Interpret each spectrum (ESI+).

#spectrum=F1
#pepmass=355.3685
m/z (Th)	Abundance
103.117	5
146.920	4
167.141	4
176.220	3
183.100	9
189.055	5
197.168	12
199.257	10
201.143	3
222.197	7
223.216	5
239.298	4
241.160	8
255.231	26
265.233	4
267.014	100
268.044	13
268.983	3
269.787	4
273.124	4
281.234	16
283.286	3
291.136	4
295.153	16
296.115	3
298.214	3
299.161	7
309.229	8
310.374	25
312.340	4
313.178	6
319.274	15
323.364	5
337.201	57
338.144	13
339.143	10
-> Likely siloxane background ion. This scan alone may not settle the call. Confidence 0.93. RT 30.5 min.

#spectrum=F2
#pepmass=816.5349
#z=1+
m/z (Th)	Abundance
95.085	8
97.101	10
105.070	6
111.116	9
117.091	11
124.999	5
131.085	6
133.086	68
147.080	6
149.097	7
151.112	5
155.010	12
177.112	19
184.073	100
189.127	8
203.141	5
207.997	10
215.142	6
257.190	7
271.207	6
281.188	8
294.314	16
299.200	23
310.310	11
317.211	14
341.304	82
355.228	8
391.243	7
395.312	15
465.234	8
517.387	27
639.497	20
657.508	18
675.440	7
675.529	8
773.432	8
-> Low-mass fragments fit 151.112 C10H15O+, 133.086 C6H13O3+, 131.085 C10H11+, 117.091 C6H13O2+, 111.116 C8H15+, 105.070 C8H9+, 97.101 C7H13+, 95.085 C7H11+. RT 30.5 min.

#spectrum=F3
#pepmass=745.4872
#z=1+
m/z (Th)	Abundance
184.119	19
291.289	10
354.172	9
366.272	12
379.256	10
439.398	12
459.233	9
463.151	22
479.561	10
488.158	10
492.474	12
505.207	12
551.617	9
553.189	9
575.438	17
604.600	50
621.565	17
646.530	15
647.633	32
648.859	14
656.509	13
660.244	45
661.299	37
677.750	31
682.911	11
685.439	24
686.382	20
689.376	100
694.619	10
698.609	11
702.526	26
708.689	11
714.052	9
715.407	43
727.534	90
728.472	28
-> Tentative composition C44H65N4O6+. Another ion of the same compound would help confirm this. RT 30.6 min.

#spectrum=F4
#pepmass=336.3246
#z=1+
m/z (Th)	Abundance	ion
95.085	15	C7H11+
97.101	11	C7H13+
100.076	4	C5H10NO+
109.101	15	C8H13+
111.117	7	C8H15+
114.091	7	C6H12NO+
121.101	8	C9H13+
123.117	12	C9H15+
128.107	8	C7H14NO+
133.101	4	C10H13+
135.117	9	C10H15+
137.132	7	C10H17+
142.122	7	C8H16NO+
147.117	5	C11H15+
149.132	8	C11H17+
151.148	5	C11H19+
156.138	6	C9H18NO+
161.132	5	C12H17+
163.148	5	C12H19+
165.163	4	C12H21+
170.154	6	C10H20NO+
175.148	6	C13H19+
177.163	4	C13H21+
184.169	5	C11H22NO+
189.164	4
191.179	4	C14H23+
198.185	4	C12H24NO+
205.195	4	C15H25+
212.200	5	C13H26NO+
219.210	4	C16H27+
226.216	4	C14H28NO+
235.242	4	C17H31+
240.231	4	C15H30NO+ (C7H12 lost)
301.288	44	C22H37+ (H2O + NH3 lost)
319.299	79	C22H39O+ (NH3 lost)
336.325	100	C22H42NO+ (precursor)
-> Composition C22H42NO+; not identified further. Confidence 0.99. RT 30.7 min.

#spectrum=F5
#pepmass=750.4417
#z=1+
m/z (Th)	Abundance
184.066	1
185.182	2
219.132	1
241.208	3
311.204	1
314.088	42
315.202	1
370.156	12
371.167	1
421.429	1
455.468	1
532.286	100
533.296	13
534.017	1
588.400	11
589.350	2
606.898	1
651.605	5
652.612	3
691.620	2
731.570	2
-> Tentative composition C44H61N3NaO6+. This scan alone may not settle the call. RT 30.8 min.

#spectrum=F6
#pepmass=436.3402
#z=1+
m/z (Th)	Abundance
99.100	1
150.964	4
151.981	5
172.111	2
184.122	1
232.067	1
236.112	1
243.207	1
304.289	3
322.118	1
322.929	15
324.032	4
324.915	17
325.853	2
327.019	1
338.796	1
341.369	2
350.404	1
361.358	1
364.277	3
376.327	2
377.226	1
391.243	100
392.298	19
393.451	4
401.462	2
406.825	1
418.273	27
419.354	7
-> Tentative composition C26H46NO4+. Some main peaks are unassigned, so the spectrum may be mixed. RT 30.9 min.

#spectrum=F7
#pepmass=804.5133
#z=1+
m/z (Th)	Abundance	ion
91.054	15	C7H7+
95.086	14	C7H11+
105.070	16	C8H9+
109.065	100	C7H9O+
109.101	14	C8H13+
117.070	20	C9H9+
119.085	14	C9H11+
129.070	18	C10H9+
131.085	22	C10H11+
135.080	41	C9H11O+
143.085	17	C11H11+
146.981	14
147.080	17	C10H11O+
149.096	12	C10H13O+
155.085	12	C12H11+
157.101	13	C12H13+
159.080	13	C11H11O+
161.096	22	C11H13O+
169.101	15	C13H13+
173.096	28	C12H13O+
175.111	13	C12H15O+
184.073	86	C5H15NO4P+
187.111	29	C13H15O+
195.116	13	C15H15+
199.111	13	C14H15O+
213.127	22	C15H17O+
225.126	12	C16H17O+
323.199	14
341.304	51	C21H41O3+
366.242	15	C24H32NO2+
379.225	39
538.255	12	C27H41NO8P+
621.439	39	C39H59NO5+•
663.498	82	C43H67O5+
786.507	15	C45H73NO8P+ (H2O lost)
804.518	52	C45H75NO9P+ (precursor)
-> Tentative composition C45H75NO9P+. Confidence 0.80. RT 31.0 min.

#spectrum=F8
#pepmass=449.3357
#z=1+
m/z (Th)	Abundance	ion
127.999	1
156.918	1
184.870	3
201.069	2
206.026	2
207.208	1
235.080	2
282.282	4
283.208	2
293.279	2
295.280	2
304.224	1
309.320	2
311.263	2
329.265	1
331.087	1
341.260	1
346.252	2
351.356	1
367.340	2
377.157	1
389.069	5
391.477	1
393.193	4
394.394	1
403.457	2
404.300	6
406.280	1
407.373	2
411.444	1
413.475	3
417.133	2
431.326	100	C26H43N2O3+ (H2O lost)
432.406	19
433.118	2
440.087	3
-> Tentative composition C26H45N2O4+. Confidence 0.89. RT 31.1 min.

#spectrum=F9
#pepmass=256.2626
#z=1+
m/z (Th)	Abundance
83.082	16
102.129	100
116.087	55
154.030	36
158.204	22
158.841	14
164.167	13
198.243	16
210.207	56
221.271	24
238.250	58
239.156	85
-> Tentative composition C16H34NO+. RT 31.2 min.

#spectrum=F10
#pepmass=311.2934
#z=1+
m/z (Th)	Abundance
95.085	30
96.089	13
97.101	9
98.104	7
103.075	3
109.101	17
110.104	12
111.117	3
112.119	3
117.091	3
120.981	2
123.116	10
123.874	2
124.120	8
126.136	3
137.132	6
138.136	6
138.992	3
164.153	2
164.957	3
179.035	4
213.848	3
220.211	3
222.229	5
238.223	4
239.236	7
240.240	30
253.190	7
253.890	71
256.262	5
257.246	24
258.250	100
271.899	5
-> Composition C20H39O2+; not identified further. This scan alone may not settle the call. Some main peaks are unassigned, so the spectrum may be mixed. RT 31.3 min.

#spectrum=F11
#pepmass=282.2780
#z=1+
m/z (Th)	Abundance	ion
95.086	10	C7H11+
97.065	4	C6H9O+
97.101	15	C7H13+
100.076	7	C5H10NO+
107.086	4	C8H11+
109.101	9	C8H13+
111.080	6	C7H11O+
111.117	11	C8H15+
114.091	12	C6H12NO+
121.101	8	C9H13+
123.117	5	C9H15+
125.096	5	C8H13O+
125.132	4	C9H17+
128.107	9	C7H14NO+
135.117	13	C10H15+
137.132	4	C10H17+
139.112	5	C9H15O+
142.122	7	C8H16NO+
149.132	11	C11H17+
151.148	3	C11H19+
153.127	4	C10H17O+
156.138	6	C9H18NO+
163.148	8
165.164	3	C12H21+
167.143	3	C11H19O+
170.154	4	C10H20NO+
177.164	5
184.169	4	C11H22NO+ (C7H14 lost)
191.179	4
195.174	2	C13H23O+ (C5H13N lost)
198.185	3	C12H24NO+ (C6H12 lost)
212.201	3	C13H26NO+ (C5H10 lost)
226.216	3	C14H28NO+ (C4H8 lost)
247.242	38	C18H31+ (H2O + NH3 lost)
265.252	32	C18H33O+ (NH3 lost)
282.279	100	C18H36NO+ (precursor)
-> Tentatively the lipid FA 18:1 amide (C18H35NO, [M+H]+). Confidence 0.53. RT 31.3 min.

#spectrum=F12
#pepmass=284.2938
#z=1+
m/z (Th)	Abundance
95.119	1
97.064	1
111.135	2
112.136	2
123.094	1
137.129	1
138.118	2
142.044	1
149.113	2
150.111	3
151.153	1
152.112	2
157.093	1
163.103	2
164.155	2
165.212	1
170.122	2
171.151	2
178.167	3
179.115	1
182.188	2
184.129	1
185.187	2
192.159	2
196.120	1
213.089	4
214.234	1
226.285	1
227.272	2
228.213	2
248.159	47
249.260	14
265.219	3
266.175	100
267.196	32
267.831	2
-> Tentative composition C18H38NO+. Some main peaks are unassigned, so the spectrum may be mixed. RT 31.3 min.

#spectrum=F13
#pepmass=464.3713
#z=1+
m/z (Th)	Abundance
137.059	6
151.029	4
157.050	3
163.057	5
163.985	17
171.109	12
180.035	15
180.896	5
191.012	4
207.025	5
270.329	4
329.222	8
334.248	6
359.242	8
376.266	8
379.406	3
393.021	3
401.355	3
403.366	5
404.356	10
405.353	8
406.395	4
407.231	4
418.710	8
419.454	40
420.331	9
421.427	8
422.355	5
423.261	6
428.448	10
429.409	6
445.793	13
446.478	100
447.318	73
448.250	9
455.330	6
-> Tentative composition C28H50NO4+. This scan alone may not settle the call. RT 31.4 min.

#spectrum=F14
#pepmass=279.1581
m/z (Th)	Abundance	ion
95.085	17	C7H11+
109.101	15	C8H13+
121.101	9	C9H13+
123.116	9	C9H15+
135.117	11	C10H15+
149.023	100	C8H5O3+
163.109	6
173.132	7	C13H17+
194.887	5
226.095	6
241.274	7
246.226	7
261.110	5
261.184	8
261.222	26
262.224	40
-> Likely formula C16H22O4 ([M+H]+, ion C16H23O4+). Class: Benzene and substituted derivatives. This scan alone may not settle the call. Confidence 0.93. RT 31.4 min.
Chance of each structure for C16H22O4 [M+H]+: 30% Dibutyl phthalate, CCCCOC(=O)c1ccccc1C(=O)OCCCC | 5% Diisobutyl phthalate, CC(C)COC(=O)c1ccccc1C(=O)OCC(C)C | 65% not listed

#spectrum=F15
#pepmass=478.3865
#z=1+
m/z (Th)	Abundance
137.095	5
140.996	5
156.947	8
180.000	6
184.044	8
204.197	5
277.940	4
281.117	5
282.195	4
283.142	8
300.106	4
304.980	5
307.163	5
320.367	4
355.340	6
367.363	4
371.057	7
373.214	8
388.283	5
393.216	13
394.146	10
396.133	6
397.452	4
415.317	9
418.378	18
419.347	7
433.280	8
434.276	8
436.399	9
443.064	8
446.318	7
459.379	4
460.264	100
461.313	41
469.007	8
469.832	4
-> Tentative composition C29H52NO4+. This scan alone may not settle the call. RT 31.5 min.

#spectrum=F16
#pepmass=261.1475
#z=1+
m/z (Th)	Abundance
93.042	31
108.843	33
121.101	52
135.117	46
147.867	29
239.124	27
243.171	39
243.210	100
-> Tentative composition C16H21O3+. This scan alone may not settle the call. RT 31.5 min.

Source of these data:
Source: Mus musculus
Acquired on: LTQ Orbitrap Velos
Extract: MPLEx chloroform/methanol, lipid phase
Material: brain cortex
Method: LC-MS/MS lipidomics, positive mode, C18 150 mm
Time: 1 days
Strain: C57BL/6J
Treatment: wild-type West Nile virus
Title: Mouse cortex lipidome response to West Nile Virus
